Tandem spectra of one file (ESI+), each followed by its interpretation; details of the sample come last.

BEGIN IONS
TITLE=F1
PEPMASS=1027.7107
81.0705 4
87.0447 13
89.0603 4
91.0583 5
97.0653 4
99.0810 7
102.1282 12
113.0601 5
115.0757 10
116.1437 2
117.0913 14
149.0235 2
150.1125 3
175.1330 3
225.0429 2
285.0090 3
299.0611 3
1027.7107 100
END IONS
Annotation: Best ion formula, uncertain: C51H104NaO18+. It comes off at 5007 s.
Annotated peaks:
1027.7107 = C51H104NaO18+ precursor
175.1330 = C9H19O3+
117.0913 = C6H13O2+
115.0757 = C6H11O2+
113.0601 = C6H9O2+
99.0810 = C6H11O+
97.0653 = C6H9O+
89.0603 = C4H9O2+
87.0447 = C4H7O2+
81.0705 = C6H9+

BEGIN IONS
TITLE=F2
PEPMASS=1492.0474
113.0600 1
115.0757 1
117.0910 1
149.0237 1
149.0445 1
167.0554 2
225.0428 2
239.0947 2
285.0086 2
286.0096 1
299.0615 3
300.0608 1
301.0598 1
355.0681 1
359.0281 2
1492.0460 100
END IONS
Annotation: Reads as siloxane background ion. It comes off at 5011 s.

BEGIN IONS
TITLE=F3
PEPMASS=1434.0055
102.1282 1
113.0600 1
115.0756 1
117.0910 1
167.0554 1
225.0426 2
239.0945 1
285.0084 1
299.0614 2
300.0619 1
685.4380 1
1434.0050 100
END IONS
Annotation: Reads as siloxane background ion. It comes off at 5011 s.

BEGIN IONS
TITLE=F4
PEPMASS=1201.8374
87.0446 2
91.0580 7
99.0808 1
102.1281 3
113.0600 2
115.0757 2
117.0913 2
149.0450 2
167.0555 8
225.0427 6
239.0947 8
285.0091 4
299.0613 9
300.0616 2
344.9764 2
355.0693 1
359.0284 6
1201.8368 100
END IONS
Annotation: Reads as siloxane background ion. It comes off at 5018 s.

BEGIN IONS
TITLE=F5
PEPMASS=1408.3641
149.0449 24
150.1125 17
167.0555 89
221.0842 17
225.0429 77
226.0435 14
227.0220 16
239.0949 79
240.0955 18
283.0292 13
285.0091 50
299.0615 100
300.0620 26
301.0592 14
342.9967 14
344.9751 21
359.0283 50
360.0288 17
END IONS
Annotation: Reads as siloxane background ion. It comes off at 5018 s.

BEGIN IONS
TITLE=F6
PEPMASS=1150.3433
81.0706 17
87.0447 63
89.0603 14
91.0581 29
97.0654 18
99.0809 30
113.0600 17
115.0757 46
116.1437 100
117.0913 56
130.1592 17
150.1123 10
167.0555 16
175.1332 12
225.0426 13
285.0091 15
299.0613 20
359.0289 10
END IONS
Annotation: Fragments with one fitting formula: 150.1123 C6H16NO3+, 130.1592 C8H20N+, 116.1437 C7H18N+, 89.0603 C4H9O2+, 87.0447 C4H7O2+, 81.0706 C6H9+. It comes off at 5019 s.

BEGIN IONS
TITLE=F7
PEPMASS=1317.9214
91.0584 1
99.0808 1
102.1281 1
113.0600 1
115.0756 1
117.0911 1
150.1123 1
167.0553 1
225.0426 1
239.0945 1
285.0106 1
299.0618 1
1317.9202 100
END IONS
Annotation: Reads as siloxane background ion. It comes off at 5023 s.

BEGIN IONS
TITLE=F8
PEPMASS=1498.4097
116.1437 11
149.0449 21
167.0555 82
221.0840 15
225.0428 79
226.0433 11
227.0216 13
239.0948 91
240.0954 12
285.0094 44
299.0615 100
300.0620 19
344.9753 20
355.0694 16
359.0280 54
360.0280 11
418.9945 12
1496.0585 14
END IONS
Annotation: Reads as siloxane background ion. It comes off at 5025 s.

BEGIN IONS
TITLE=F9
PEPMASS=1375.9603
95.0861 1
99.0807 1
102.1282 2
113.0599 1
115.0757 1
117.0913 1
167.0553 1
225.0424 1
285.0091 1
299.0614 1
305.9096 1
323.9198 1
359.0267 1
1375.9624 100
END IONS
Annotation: Reads as siloxane background ion. It comes off at 5026 s.

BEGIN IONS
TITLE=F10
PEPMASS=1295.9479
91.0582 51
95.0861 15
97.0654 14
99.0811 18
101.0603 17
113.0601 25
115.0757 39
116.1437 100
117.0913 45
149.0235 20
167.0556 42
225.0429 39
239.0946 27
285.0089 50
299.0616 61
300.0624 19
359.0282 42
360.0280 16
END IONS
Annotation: Fragments with one fitting formula: 116.1437 C7H18N+. It comes off at 5028 s.

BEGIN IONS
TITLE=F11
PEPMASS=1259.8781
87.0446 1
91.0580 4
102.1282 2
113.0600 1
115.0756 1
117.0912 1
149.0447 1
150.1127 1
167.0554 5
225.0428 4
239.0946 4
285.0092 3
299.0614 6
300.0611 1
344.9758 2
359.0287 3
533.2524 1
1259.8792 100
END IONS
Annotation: Reads as siloxane background ion. It comes off at 5029 s.

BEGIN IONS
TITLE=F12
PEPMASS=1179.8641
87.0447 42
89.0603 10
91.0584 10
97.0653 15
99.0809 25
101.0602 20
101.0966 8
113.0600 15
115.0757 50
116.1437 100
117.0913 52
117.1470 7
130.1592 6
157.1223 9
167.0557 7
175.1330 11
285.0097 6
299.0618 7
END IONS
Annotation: Fragments with one fitting formula: 130.1592 C8H20N+, 116.1437 C7H18N+, 89.0603 C4H9O2+, 87.0447 C4H7O2+. It comes off at 5031 s.

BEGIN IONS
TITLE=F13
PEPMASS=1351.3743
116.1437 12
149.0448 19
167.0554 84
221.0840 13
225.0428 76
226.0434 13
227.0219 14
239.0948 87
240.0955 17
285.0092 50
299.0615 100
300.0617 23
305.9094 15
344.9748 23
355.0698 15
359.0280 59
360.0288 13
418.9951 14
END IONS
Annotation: Reads as siloxane background ion. It comes off at 5035 s.

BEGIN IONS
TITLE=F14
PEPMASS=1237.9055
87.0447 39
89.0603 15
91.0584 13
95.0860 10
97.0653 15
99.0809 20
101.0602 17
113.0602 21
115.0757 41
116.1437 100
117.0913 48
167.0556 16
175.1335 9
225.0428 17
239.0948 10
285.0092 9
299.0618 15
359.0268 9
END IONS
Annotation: Fragments with one fitting formula: 116.1437 C7H18N+, 89.0603 C4H9O2+, 87.0447 C4H7O2+. It comes off at 5037 s.

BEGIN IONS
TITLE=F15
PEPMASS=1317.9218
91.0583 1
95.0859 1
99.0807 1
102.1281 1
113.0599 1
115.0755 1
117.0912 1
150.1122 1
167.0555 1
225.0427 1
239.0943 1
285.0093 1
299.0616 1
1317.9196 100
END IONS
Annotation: Reads as siloxane background ion. It comes off at 5046 s.

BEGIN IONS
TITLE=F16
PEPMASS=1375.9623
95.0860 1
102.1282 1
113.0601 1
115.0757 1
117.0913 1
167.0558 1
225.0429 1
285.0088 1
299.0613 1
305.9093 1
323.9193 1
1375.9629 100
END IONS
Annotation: Reads as siloxane background ion. It comes off at 5048 s.

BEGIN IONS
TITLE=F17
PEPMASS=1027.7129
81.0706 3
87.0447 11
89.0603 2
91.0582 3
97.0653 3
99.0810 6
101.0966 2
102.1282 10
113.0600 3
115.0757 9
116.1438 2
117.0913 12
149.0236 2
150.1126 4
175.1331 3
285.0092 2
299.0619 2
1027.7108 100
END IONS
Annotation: Best ion formula, uncertain: C51H104NaO18+. It comes off at 5048 s.
Annotated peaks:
1027.7108 = C51H104NaO18+ precursor
175.1331 = C9H19O3+
117.0913 = C6H13O2+
115.0757 = C6H11O2+
113.0600 = C6H9O2+
101.0966 = C6H13O+
99.0810 = C6H11O+
97.0653 = C6H9O+
89.0603 = C4H9O2+
87.0447 = C4H7O2+
81.0706 = C6H9+

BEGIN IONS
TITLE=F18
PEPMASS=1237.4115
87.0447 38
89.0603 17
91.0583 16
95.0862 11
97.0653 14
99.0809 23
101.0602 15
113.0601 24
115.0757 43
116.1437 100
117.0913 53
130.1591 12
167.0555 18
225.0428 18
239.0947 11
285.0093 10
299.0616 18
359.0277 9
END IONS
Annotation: Fragments with one fitting formula: 130.1591 C8H20N+, 116.1437 C7H18N+, 89.0603 C4H9O2+, 87.0447 C4H7O2+. It comes off at 5049 s.

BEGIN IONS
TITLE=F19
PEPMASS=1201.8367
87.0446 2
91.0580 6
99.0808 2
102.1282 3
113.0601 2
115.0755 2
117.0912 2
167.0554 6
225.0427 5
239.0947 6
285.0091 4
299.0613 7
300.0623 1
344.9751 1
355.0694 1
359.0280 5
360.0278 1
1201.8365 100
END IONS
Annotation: Reads as siloxane background ion. It comes off at 5054 s.

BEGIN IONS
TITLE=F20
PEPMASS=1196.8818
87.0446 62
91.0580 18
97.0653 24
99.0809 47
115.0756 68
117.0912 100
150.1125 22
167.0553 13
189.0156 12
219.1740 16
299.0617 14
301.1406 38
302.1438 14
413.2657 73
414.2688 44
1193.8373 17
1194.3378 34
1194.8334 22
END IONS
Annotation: Fragments with one fitting formula: 150.1125 C6H16NO3+, 87.0446 C4H7O2+. It comes off at 5055 s.

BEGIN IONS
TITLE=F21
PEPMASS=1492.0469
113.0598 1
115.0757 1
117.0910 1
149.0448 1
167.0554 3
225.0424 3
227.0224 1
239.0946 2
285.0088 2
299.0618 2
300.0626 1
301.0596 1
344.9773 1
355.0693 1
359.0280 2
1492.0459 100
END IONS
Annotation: Reads as siloxane background ion. It comes off at 5056 s.

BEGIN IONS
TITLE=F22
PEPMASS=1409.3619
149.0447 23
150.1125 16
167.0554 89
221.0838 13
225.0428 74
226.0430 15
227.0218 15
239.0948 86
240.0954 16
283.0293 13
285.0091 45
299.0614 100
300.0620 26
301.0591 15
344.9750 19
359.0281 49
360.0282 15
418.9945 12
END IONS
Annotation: Reads as siloxane background ion. It comes off at 5058 s.

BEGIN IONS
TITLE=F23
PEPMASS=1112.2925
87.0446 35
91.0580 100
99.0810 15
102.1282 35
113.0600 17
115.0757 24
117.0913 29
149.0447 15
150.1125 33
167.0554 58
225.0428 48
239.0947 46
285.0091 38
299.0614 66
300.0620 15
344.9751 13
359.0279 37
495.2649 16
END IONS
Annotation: Reads as siloxane background ion. It comes off at 5060 s.

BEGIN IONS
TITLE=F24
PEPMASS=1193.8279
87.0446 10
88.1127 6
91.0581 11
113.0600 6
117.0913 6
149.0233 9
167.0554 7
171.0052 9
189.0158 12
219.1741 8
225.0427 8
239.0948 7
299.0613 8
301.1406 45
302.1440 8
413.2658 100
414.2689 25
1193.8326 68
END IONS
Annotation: Fragments with one fitting formula: 88.1127 C5H14N+, 87.0446 C4H7O2+. It comes off at 5061 s.

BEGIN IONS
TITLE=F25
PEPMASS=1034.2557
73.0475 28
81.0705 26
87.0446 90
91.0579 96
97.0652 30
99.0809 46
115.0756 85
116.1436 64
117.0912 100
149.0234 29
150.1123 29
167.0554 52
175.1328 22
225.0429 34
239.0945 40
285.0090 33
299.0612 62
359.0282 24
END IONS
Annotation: Fragments with one fitting formula: 150.1123 C6H16NO3+, 116.1436 C7H18N+, 87.0446 C4H7O2+. It comes off at 5061 s.

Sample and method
Source: Theonella swinhoei
Instrument: Q Exactive
Strain: yellow chemotype
Study: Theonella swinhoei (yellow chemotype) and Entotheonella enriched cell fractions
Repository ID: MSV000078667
